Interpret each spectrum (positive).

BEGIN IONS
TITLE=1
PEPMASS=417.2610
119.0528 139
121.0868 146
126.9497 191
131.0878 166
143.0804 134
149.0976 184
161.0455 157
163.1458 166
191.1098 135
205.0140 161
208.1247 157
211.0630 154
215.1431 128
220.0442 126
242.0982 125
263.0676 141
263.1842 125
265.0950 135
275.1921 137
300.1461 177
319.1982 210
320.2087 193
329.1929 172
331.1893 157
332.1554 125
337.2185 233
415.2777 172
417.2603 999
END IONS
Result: Tentative composition C23H38NaO5+. A better scan would help confirm this. Eluted at 6.3 min.

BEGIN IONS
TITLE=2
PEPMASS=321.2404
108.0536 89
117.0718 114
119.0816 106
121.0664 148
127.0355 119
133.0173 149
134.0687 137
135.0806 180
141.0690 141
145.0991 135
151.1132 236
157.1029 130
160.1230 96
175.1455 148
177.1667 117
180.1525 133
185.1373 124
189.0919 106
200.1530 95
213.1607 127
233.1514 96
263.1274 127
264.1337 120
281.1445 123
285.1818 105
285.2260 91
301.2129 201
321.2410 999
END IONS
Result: Tentative composition C20H33O3+. A better scan would help confirm this. Much of the strong signal is not assigned to this ion. Eluted at 6.3 min.

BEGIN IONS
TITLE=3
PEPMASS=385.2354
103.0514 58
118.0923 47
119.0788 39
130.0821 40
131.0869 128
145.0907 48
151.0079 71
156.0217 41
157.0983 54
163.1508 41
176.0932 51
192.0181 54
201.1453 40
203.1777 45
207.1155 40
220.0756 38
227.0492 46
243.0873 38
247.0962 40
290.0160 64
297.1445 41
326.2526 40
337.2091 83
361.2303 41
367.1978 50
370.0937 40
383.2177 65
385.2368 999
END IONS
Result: Ion formula C22H34NaO4+; adduct and structure open. Another ion of the same compound would help confirm this. Eluted at 6.4 min.

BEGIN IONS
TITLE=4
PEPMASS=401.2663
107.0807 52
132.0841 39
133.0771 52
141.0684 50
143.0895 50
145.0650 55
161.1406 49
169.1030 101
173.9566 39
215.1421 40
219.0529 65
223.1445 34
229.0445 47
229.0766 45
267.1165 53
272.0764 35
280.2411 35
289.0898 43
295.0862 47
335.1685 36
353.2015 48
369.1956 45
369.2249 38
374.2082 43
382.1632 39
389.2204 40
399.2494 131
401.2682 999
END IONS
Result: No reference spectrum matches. Formula: undetermined. Low-mass fragments fit 161.1406 C6H17N4O+, 107.0807 C3H11N2O2+. Eluted at 6.5 min.

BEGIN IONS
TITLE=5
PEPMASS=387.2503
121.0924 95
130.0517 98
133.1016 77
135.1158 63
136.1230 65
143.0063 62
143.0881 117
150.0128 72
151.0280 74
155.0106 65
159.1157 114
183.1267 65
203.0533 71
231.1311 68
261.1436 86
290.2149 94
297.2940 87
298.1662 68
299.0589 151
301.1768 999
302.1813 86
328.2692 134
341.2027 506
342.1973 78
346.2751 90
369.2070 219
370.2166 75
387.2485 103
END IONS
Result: Tentative composition C22H36NaO4+. Eluted at 6.6 min.

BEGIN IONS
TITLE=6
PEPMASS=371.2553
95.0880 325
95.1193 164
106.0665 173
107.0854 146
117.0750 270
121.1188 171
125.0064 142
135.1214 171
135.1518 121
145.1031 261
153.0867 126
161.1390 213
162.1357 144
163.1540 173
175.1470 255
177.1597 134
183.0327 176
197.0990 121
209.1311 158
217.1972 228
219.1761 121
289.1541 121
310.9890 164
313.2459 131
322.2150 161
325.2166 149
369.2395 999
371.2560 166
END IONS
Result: Tentative composition C24H35O3+. A better scan would help confirm this. Much of the strong signal is not assigned to this ion. Eluted at 6.6 min.

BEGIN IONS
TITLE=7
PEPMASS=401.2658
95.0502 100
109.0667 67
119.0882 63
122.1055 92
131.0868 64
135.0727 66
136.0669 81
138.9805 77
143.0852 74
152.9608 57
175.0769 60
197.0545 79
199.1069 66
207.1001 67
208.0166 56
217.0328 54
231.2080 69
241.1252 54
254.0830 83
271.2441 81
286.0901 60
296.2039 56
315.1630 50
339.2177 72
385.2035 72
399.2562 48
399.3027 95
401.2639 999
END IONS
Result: Tentative composition C23H38NaO4+. Eluted at 6.8 min.

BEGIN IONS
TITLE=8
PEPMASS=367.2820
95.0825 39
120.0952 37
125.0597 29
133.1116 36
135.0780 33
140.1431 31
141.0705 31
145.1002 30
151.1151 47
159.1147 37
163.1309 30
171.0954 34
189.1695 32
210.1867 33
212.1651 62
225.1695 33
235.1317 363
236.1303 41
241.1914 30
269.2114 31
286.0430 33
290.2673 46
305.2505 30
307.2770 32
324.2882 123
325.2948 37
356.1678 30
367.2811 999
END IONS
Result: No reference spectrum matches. Formula: undetermined. Low-mass fragments fit 141.0705 C11H9+, 140.1431 C9H18N+. Eluted at 7.0 min.

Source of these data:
Organism: Oculina patagonica
Mass spectrometer: maXis
Method: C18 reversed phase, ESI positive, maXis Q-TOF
Material: coral tissue
Setting: 28 °C
Treatment: infected with both Vibrio species
Study: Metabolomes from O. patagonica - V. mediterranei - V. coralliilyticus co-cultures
Keywords: Coral, vibrio, Coral bleaching
